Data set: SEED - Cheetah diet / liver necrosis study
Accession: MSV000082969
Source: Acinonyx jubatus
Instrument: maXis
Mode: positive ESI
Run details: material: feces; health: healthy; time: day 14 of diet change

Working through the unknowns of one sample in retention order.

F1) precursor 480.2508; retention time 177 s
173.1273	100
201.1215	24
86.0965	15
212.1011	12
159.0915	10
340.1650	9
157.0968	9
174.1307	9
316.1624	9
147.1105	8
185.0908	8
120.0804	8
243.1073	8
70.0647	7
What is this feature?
Small ions: 120.0804 C8H10N+, 86.0965 C5H12N+, 70.0647 C4H8N+. Commonly read as 86.0965 (leucine or isoleucine immonium), though other structures fit. No formula scored well. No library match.

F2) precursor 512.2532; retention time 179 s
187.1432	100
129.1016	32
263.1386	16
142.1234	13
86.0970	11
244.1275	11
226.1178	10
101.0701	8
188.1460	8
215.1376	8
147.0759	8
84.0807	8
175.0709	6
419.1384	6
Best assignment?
Small ions: 147.0759 C5H11N2O3+, 142.1234 C8H16NO+, 101.0701 C4H9N2O+, 86.0970 C5H12N+, 84.0807 C5H10N+. Formula candidates: C31H34N3O4+ (score 0.09, explains 88%). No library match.

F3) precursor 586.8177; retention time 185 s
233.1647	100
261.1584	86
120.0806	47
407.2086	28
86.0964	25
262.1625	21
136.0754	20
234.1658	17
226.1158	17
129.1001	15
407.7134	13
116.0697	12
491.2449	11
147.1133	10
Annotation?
Small ions: 120.0806 C8H10N+, 116.0697 C5H10NO2+, 86.0964 C5H12N+. Commonly read as 120.0806 (phenylalanine immonium), 86.0964 (leucine or isoleucine immonium), though other structures fit. No formula scored well. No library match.

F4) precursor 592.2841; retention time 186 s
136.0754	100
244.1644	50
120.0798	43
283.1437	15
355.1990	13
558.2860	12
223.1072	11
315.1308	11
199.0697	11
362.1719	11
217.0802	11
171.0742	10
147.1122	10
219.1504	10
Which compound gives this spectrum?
Small ions: 147.1122 C6H15N2O2+. No formula scored well. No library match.

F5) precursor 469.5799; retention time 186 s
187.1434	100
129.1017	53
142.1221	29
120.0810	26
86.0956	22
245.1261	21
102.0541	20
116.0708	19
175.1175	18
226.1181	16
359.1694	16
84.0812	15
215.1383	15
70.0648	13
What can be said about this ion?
Small ions: 120.0810 C8H10N+, 116.0708 C5H10NO2+, 102.0541 C4H8NO2+, 86.0956 C5H12N+, 84.0812 C5H10N+, 70.0648 C4H8N+. Commonly read as 120.0810 (phenylalanine immonium), 86.0956 (leucine or isoleucine immonium), 84.0812 (lysine or pipecolate immonium), though other structures fit. No formula scored well. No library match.

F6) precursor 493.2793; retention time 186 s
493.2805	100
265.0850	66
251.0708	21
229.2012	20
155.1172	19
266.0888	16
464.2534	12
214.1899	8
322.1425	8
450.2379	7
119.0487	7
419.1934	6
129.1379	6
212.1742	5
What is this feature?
[M+H]+ of C28H36N4O4; a weak lead is O=C1C2c3cc(ccc3OC2c2ccc(O)cc2)C2CC(O)=NCCCN1CCCCNCCCN2 or something close to it. Estimated probability 0.51.
Candidates for C28H36N4O4 [M+H]+, with the chance of each: O=C1C2c3cc(ccc3OC2c2ccc(O)cc2)C2CC(O)=NCCCN1CCCCNCCCN2 0.35; O=C1CC2NCCCNCCCCN(CCCN1)C(=O)C=Cc1ccc(O)c(c1)Oc1ccc2cc1 0.12; O=C1CC2NCCCNCCCCN(CCCN1)C(=O)C1c3c(cccc32)OC1c1ccc(O)cc1 0.11; O=C1CC2NCCCCNCCCN(CCCN1)C(=O)C1c3cc2ccc3OC1c1ccc(O)cc1 0.06; other 0.36
Peaks: 119.0487: C8H7O+; 129.1379: C7H17N2+; 155.1172: C8H15N2O+; 212.1742: C11H22N3O+; 214.1899: C11H24N3O+; 229.2012: C11H25N4O+; 251.0708: C16H11O3+; 265.0850: C17H13O3+; 322.1425: C20H20NO3+; 419.1934: C25H27N2O4+; 450.2379: C26H32N3O4+; 464.2534: C27H34N3O4+; 493.2805: C28H37N4O4+ (precursor)

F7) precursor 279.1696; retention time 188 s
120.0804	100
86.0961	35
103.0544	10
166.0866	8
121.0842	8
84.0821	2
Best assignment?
[M+H]+ of C15H22N2O3; a weak lead is H-Phe-Leu-OH, CC(C)CC(NC(=O)C(N)Cc1ccccc1)C(=O)O or something close to it. Likely class: Carboxylic acids and derivatives. Estimated probability 0.55.
Peaks: 86.0961: C5H12N+; 103.0544: C8H7+; 120.0804: C8H10N+; 166.0866: C9H12NO2+

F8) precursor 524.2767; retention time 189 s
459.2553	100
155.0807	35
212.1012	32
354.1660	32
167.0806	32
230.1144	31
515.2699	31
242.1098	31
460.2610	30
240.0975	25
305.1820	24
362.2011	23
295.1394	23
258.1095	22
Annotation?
No formula scored well. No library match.

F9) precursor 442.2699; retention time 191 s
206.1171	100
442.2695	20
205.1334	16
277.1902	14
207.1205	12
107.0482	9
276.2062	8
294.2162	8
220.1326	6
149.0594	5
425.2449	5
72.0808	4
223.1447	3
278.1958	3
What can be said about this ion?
C25H36N3O4+; most likely C25H35N3O4 as [M+H]+. No structure assigned. Likely class: Phenols. Estimated probability 0.88.
Candidates for C25H35N3O4 [M+H]+, with the chance of each: NCCCCN(CCCNC(=O)CCc1ccc(O)cc1)C(=O)CCc1ccc(O)cc1 (in silico) 0.11; O=C(CCc1ccc(O)cc1)NCCCCNCCCNC(=O)CCc1ccc(O)cc1 (in silico) 0.05; other 0.84
Peaks: 72.0808: C4H10N+; 107.0482: C7H7O+; 149.0594: C9H9O2+; 205.1334: C12H17N2O+; 206.1171: C12H16NO2+; 220.1326: C13H18NO2+; 276.2062: C16H26N3O+; 277.1902: C16H25N2O2+; 294.2162: C16H28N3O2+; 425.2449: C25H33N2O4+; 442.2695: C25H36N3O4+ (precursor)

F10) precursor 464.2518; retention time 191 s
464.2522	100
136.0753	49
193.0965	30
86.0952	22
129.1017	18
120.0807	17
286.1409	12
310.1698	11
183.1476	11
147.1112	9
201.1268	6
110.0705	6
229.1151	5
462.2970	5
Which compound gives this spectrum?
Tentative composition C22H34N5O6+. This scan alone may not settle the call. Estimated probability 0.68.
Candidates for C22H33N5O6 [M+H]+, with the chance of each: CC(C)CC(N)C(=O)NC(CCC(N)=O)C(=O)NCC(=O)NC(Cc1ccccc1)C(=O)O (in silico) 0.12; other 0.88
Peaks: 86.0952: C5H12N+; 110.0705: C5H8N3+; 120.0807: C8H10N+; 129.1017: C6H13N2O+; 136.0753: C8H10NO+; 193.0965: C10H13N2O2+; 201.1268: C14H17O+; 229.1151: C5H17N4O6+; 310.1698: C10H24N5O6+; 464.2522: C22H34N5O6+ (precursor)

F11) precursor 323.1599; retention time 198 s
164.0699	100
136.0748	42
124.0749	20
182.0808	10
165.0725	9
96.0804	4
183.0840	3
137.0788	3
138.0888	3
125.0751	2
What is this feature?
Tentative composition C16H23N2O5+. Estimated probability 0.51.
Peaks: 124.0749: C7H10NO+; 136.0748: C8H10NO+; 164.0699: C9H10NO2+; 182.0808: C9H12NO3+

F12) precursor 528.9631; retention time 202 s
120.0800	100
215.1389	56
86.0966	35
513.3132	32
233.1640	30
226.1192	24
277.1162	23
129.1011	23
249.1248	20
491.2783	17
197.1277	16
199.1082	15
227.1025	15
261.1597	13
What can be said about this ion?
Small ions: 120.0800 C8H10N+, 86.0966 C5H12N+. Commonly read as 120.0800 (phenylalanine immonium), 86.0966 (leucine or isoleucine immonium), though other structures fit. No formula scored well. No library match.

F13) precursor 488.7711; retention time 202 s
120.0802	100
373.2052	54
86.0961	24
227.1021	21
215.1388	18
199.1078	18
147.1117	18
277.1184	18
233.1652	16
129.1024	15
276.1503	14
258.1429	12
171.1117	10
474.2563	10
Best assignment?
Small ions: 147.1117 C6H15N2O2+, 120.0802 C8H10N+, 86.0961 C5H12N+. Commonly read as 120.0802 (phenylalanine immonium), 86.0961 (leucine or isoleucine immonium), though other structures fit. No formula scored well. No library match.

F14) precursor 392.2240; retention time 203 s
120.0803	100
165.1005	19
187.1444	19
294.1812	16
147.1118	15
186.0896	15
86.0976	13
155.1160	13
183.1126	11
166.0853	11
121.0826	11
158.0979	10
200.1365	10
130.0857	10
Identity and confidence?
Small ions: 147.1118 C6H15N2O2+, 120.0803 C8H10N+. Commonly read as 120.0803 (phenylalanine immonium), though other structures fit. No formula scored well. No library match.

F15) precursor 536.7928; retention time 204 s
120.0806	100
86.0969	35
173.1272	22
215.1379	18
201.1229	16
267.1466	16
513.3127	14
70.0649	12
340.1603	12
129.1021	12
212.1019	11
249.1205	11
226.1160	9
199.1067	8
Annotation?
Small ions: 120.0806 C8H10N+, 86.0969 C5H12N+, 70.0649 C4H8N+. Commonly read as 120.0806 (phenylalanine immonium), 86.0969 (leucine or isoleucine immonium), though other structures fit. No formula scored well. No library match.
